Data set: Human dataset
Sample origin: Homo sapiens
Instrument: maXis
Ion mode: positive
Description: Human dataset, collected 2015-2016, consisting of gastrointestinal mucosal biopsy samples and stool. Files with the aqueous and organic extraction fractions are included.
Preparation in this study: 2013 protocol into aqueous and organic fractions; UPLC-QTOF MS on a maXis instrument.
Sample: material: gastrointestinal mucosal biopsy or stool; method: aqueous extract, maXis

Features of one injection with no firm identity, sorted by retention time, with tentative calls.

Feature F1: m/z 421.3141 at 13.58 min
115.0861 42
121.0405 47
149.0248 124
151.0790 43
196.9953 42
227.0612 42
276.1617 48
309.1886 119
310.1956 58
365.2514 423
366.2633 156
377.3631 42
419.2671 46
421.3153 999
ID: Precursor loses C4H8 to 365.2514. Small ions: 115.0861 C5H11N2O+.

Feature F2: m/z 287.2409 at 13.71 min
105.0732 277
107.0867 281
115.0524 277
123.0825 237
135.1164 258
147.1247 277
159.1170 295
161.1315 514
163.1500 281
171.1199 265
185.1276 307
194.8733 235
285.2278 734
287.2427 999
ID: No confident match or formula.

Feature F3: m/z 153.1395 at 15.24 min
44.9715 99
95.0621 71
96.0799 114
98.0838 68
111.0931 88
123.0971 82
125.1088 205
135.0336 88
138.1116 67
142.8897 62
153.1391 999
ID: Tentative composition C9H17N2+.
